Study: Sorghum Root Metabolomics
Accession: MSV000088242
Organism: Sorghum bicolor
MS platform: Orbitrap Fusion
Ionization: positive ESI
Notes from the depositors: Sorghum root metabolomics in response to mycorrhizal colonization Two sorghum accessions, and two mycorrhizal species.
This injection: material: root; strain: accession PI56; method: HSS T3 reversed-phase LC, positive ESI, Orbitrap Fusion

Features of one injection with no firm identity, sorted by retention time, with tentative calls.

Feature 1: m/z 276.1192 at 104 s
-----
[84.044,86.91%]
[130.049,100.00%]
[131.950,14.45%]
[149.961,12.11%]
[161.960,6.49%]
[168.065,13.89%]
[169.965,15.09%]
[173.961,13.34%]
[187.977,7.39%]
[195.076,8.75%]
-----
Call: Fragments with one fitting formula: 168.065 C8H10NO3+, 130.049 C5H8NO3+, 84.044 C4H6NO+. Commonly read as 84.044 (glutamate or glutamine fragment), though other structures fit.

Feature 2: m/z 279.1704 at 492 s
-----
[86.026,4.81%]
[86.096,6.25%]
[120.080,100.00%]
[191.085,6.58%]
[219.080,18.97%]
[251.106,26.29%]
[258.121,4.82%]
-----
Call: Likely formula C15H22N2O3 ([M+H]+, ion C15H23N2O3+). Class: Carboxylic acids and derivatives.
Assigned peaks: m/z 86.096 C5H12N+ | m/z 120.080 C8H10N+

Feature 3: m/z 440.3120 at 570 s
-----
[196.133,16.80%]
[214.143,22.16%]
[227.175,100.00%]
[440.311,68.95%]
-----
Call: Formula candidates: C23H42N3O5+ (79% of fragment height). If right, neutral C23H41N3O5, [M+H]+. If C23H42N3O5+: fragments: 227.175 C12H23N2O2+, 214.143 C11H20NO3+, 196.133 C11H18NO2+.

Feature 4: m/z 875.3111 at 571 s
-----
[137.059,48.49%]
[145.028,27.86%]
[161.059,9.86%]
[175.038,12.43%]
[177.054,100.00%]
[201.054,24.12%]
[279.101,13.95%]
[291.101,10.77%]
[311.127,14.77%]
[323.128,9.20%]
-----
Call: Fragments with one fitting formula: 137.059 C8H9O2+.

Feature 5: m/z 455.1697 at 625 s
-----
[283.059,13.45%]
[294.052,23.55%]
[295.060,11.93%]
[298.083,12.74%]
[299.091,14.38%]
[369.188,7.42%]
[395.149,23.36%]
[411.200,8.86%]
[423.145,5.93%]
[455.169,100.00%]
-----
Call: No annotation.

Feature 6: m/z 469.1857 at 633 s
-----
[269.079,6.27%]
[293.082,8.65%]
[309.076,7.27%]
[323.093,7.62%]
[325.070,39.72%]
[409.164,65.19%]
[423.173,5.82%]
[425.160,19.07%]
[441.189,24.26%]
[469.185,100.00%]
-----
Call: Ion formula probably C26H29O8+.
Assigned peaks: m/z 269.079 C16H13O4+ | m/z 325.070 C18H13O6+ | m/z 409.164 C24H25O6+ | m/z 441.189 C25H29O7+ | m/z 469.185 precursor

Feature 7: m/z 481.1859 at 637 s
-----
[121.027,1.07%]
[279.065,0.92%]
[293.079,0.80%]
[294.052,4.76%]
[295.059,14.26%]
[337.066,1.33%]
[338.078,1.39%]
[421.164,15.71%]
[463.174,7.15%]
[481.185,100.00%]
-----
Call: Precursor loses H2O to 463.174, C2H4O2 to 421.164. Fragments with one fitting formula: 121.027 C7H5O2+.

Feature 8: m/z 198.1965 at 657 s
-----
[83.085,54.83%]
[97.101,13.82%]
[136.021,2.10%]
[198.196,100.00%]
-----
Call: Likely formula C11H23N3 ([M+H]+, ion C11H24N3+).
Assigned peaks: m/z 83.085 C6H11+ | m/z 97.101 C7H13+ | m/z 198.196 precursor

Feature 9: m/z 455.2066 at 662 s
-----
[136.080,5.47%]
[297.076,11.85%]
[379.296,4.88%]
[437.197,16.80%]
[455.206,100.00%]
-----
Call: Ion formula probably C26H31O7+.

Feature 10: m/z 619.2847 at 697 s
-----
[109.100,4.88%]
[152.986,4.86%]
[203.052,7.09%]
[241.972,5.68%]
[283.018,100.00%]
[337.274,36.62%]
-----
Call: Likely the lipid LPI 18:2 (C27H49O12P, [M+Na]+).
Assigned peaks: m/z 109.100 C8H13+ | m/z 203.052 C6H12NaO6+ | m/z 283.018 C6H13NaO9P+

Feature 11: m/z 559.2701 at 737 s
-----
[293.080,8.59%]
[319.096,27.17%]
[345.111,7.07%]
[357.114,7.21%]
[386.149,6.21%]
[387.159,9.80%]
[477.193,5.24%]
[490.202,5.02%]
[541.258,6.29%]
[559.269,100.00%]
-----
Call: Precursor loses H2O to 541.258.

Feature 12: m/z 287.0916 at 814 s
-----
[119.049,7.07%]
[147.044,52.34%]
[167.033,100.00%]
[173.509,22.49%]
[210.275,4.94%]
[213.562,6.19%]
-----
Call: [M+H]+ of C16H14O5: Sakuranetin, COc1cc(O)c2c(c1)OC(c1ccc(O)cc1)CC2=O, or an isomer much like it. Class: Flavonoids.
Ranked candidates for C16H14O5 [M+H]+: Sakuranetin, COc1cc(O)c2c(c1)OC(c1ccc(O)cc1)CC2=O: 0.37 | other: 0.63
Assigned peaks: m/z 119.049 C8H7O+ | m/z 147.044 C9H7O2+ | m/z 167.033 C8H7O4+

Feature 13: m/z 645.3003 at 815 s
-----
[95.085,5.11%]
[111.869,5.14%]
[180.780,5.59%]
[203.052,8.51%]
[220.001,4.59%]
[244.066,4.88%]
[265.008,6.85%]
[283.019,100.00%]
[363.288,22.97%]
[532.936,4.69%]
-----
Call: A weak lead: LPI 20:3, C29H51O12P, [M+Na]+. Another ion of the same compound would help confirm this.
Assigned peaks: m/z 95.085 C7H11+ | m/z 203.052 C6H12NaO6+ | m/z 265.008 C6H11NaO8P+ | m/z 283.019 C6H13NaO9P+ | m/z 363.288 C23H39O3+

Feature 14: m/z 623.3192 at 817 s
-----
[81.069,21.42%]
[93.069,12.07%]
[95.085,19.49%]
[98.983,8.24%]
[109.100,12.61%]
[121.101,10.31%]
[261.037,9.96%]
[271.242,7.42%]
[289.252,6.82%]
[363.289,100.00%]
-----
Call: A weak lead: LPI 20:3, C29H51O12P, [M+H]+.
Assigned peaks: m/z 81.069 C6H9+ | m/z 93.069 C7H9+ | m/z 95.085 C7H11+ | m/z 98.983 H4O4P+ | m/z 109.100 C8H13+ | m/z 121.101 C9H13+ | m/z 289.252 C20H33O+ | m/z 363.289 C23H39O3+

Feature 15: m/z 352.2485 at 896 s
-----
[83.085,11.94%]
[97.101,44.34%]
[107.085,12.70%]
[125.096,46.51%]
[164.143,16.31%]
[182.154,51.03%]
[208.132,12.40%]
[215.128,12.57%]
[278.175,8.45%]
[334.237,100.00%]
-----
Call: The ion is C20H34NO4+.
Assigned peaks: m/z 83.085 C6H11+ | m/z 97.101 C7H13+ | m/z 107.085 C8H11+ | m/z 125.096 C8H13O+ | m/z 164.143 C11H18N+ | m/z 182.154 C11H20NO+ | m/z 208.132 C12H18NO2+ | m/z 215.128 C11H19O4+
